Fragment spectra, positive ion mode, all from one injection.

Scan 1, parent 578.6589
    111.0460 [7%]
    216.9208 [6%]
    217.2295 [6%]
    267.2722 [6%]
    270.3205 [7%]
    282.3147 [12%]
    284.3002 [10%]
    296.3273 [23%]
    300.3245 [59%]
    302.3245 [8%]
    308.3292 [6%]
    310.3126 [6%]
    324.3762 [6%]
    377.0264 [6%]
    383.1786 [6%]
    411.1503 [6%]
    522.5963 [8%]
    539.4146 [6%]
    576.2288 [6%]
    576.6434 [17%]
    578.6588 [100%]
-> Best ion formula, uncertain: C40H84N+. A better scan would help confirm this. Elutes at 599 s.

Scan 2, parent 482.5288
    123.0376 [2%]
    282.3164 [3%]
    310.3365 [6%]
    311.3419 [3%]
    328.3563 [100%] <C21H46NO+>
    329.3577 [15%]
    330.3576 [4%]
    338.3772 [5%] <C23H48N+>
    356.3851 [17%]
    357.3818 [4%]
    358.3869 [2%]
    369.3841 [2%]
-> Composition C32H68NO+; not identified further. A better scan would help confirm this. Elutes at 643 s.

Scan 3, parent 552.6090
    139.1362 [8%]
    142.9820 [7%]
    156.9885 [5%]
    254.2814 [6%]
    282.2829 [5%]
    282.3119 [6%]
    284.3296 [10%]
    296.3303 [68%] <C20H42N+>
    297.3348 [6%]
    298.3419 [6%]
    300.3255 [12%] <C19H42NO+>
    338.3730 [24%]
    344.3399 [7%]
    356.3895 [100%] <C23H50NO+>
    357.3946 [40%]
    413.1613 [6%]
    487.2015 [8%]
    534.6028 [10%] <C37H76N+ (loss of H2O)>
    535.6045 [8%]
    550.5779 [7%]
    550.6312 [68%]
    552.6109 [49%] <C37H78NO+ (precursor)>
-> Best ion formula, uncertain: C37H78NO+. Elutes at 718 s.

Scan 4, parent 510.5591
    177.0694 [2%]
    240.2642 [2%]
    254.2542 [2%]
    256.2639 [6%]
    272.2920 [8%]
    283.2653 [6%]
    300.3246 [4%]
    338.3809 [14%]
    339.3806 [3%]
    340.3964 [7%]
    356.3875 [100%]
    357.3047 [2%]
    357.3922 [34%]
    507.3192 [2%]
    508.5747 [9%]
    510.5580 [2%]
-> Composition C34H72NO+; not identified further. A better scan would help confirm this. Elutes at 627 s.

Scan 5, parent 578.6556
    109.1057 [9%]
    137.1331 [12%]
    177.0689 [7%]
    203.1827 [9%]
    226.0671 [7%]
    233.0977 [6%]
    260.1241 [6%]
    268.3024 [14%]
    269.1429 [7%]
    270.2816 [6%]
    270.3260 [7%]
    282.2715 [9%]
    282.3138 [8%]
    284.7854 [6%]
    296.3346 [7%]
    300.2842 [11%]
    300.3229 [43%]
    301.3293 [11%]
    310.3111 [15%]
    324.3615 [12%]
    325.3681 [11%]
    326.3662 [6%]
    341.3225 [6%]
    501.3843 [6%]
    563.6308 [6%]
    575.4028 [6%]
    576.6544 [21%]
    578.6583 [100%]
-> Best ion formula, uncertain: C40H84N+. A better scan would help confirm this. Elutes at 563 s.

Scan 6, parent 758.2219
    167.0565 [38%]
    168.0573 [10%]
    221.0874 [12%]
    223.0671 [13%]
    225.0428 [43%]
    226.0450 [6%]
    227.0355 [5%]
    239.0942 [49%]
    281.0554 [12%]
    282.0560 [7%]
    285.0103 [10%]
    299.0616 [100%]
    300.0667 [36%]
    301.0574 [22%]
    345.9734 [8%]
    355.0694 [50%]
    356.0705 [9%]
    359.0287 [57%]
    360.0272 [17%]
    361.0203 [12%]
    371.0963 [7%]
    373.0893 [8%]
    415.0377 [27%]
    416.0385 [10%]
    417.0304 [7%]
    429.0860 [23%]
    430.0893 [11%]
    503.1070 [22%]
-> Likely siloxane background ion. Elutes at 586 s.

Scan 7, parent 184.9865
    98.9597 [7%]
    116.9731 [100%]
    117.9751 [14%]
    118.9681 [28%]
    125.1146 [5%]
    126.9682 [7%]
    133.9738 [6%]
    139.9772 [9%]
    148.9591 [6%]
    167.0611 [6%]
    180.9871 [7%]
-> Likely inorganic or metal-containing ion. Elutes at 707 s.

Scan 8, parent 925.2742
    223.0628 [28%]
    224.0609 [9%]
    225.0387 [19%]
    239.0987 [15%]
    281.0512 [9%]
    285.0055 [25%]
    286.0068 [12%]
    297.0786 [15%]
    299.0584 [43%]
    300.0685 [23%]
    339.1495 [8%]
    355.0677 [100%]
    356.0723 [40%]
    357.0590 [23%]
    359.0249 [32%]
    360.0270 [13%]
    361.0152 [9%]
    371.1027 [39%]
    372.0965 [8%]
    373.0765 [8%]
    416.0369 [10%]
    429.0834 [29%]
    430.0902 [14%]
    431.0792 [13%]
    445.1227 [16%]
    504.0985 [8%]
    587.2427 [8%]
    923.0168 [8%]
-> Likely siloxane background ion. Elutes at 595 s.

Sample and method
Mass spectrometer: maXis
Run type: blank
Method: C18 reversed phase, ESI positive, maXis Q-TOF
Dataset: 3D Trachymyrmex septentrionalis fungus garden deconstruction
